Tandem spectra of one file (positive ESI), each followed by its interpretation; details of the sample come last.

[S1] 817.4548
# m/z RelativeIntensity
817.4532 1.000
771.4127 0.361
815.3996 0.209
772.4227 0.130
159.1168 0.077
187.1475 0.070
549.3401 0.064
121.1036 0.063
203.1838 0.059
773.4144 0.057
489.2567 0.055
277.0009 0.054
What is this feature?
Precursor loses C2H6O to 771.4127. Small ions: 159.1168 C12H15+. Elutes at 4.2 min.

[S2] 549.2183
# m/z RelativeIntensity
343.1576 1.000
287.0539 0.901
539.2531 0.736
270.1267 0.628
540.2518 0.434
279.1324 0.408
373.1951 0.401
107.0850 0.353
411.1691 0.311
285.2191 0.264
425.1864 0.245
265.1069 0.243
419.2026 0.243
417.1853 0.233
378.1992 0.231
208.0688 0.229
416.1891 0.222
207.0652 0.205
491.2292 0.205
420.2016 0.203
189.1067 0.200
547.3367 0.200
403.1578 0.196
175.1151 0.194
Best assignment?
Precursor loses C6H10O4 to 403.1578. Small ions: 107.0850 C8H11+. Elutes at 3.2 min.

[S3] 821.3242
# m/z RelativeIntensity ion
285.1221 1.000 C16H17N2O3+
303.1313 0.640
204.0645 0.490 C11H10NO3+
286.1253 0.329
243.1119 0.276 C14H15N2O2+
304.1347 0.122
325.1156 0.102
136.0749 0.096 C8H10NO+
643.2980 0.093
301.1159 0.090
205.0668 0.088
159.1162 0.087 C12H15+
302.1183 0.084
166.0854 0.082 C9H12NO2+
177.0544 0.079 C10H9O3+
161.0988 0.078
357.1390 0.076
343.1255 0.075
476.1660 0.071
287.1344 0.066
299.2000 0.065 C20H27O2+
175.1472 0.064 C13H19+
135.0808 0.062 C9H11O+
627.2501 0.060
297.1213 0.059 C17H17N2O3+
355.1248 0.059
145.1041 0.059
215.1137 0.055 C8H15N4O3+
207.0632 0.054
183.1544 0.054
358.1460 0.054 C11H24N3O10+
488.1798 0.053 C27H26N3O6+
552.2792 0.053
138.0891 0.052
640.2825 0.051
323.1723 0.050
Identity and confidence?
Likely formula C41H48N4O14 ([M+H]+, ion C41H49N4O14+). Likely class: Tetrapyrroles and derivatives. Confidence 0.89. Elutes at 3.4 min.
Structure candidates, most likely first: COC(=O)C1C(=O)c2c([nH]c(Cc3[nH]c(C=O)c(C)c3CCOC3OC(CO)C(O)C(O)C3O)c2C)C1c1[nH]c(C=C2NC(=O)C(C3CO3)=C2C)c(C)c1CCC(=O)O as [M+H]+ (in silico), p=10%; Ep-PxB-2, COC(=O)C1C(=O)c2c([nH]c(Cc3[nH]c(C=O)c(C)c3CCOC3OC(CO)C(O)C(O)C3O)c2C)C1c1[nH]c(C=C2NC(=O)C(C(O)CO)=C2C)c(C)c1CCC(=O)O as [M+H-H2O]+, p=4%; COC(=O)C1C(=O)c2c([nH]c(Cc3[nH]c(C=O)c(C)c3CCOC3OC(CO)C=C(O)C3O)c2C)C1c1[nH]c(C=C2NC(=O)C(C(O)CO)=C2C)c(C)c1CCC(=O)O as [M+H]+ (in silico), p=3%; other, p=83%

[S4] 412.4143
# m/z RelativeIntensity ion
394.4037 1.000 C26H52NO+ loss of H2O
395.4072 0.222
412.4140 0.120 C26H54NO2+ (precursor)
396.4083 0.070
156.1402 0.050
170.1537 0.029
212.2022 0.029
184.1677 0.029
142.1218 0.028
338.3377 0.028
198.1844 0.022
What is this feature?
Likely formula C26H53NO2 ([M+H]+, ion C26H54NO2+). Confidence 0.90. Elutes at 9.1 min.

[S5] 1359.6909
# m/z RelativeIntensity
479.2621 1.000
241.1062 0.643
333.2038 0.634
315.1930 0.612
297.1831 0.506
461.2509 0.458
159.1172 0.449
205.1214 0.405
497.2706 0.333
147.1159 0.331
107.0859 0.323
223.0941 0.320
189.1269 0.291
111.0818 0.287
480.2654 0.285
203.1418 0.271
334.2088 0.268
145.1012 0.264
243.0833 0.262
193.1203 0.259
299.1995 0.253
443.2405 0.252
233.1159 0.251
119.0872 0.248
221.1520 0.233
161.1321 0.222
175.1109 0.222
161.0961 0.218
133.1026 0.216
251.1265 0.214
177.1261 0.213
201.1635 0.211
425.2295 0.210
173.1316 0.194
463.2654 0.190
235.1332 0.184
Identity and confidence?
Small ions: 161.1321 C12H17+, 159.1172 C12H15+, 145.1012 C11H13+, 107.0859 C8H11+. Elutes at 3.9 min.

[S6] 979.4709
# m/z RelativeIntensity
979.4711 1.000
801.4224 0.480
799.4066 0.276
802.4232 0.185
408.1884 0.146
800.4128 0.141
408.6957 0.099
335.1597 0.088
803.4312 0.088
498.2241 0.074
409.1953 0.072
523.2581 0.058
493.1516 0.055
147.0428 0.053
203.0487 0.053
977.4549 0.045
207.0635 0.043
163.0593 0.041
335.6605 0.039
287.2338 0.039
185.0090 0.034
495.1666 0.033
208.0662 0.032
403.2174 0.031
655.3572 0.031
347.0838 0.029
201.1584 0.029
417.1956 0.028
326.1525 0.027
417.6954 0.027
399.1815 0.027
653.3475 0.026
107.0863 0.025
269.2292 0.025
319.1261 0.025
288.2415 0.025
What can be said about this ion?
Precursor loses C6H12O6 to 799.4066. Small ions: 107.0863 C8H11+. Elutes at 3.3 min.

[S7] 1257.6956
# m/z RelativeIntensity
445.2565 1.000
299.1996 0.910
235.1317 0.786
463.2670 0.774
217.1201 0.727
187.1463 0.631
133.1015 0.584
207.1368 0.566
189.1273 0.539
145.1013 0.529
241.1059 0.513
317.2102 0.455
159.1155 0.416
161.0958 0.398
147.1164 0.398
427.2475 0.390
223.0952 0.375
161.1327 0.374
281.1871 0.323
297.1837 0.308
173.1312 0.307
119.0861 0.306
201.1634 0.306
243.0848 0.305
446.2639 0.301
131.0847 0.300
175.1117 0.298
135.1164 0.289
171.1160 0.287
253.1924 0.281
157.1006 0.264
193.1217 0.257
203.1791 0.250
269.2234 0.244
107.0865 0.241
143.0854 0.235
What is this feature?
Small ions: 171.1160 C13H15+, 161.1327 C12H17+, 157.1006 C12H13+, 147.1164 C11H15+, 145.1013 C11H13+, 143.0854 C11H11+, 135.1164 C10H15+, 133.1015 C10H13+, 131.0847 C10H11+, 119.0861 C9H11+, 107.0865 C8H11+. Elutes at 3.9 min.

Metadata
Organism: Capsicum annuum
MS platform: maXis
Study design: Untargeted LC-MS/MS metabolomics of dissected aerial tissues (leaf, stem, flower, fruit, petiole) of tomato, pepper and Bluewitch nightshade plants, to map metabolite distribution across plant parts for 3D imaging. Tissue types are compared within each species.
Sample: material: leaf; method: maXis QTOF, C18, positive mode
Project: 3D Nightshade MaXis
Repository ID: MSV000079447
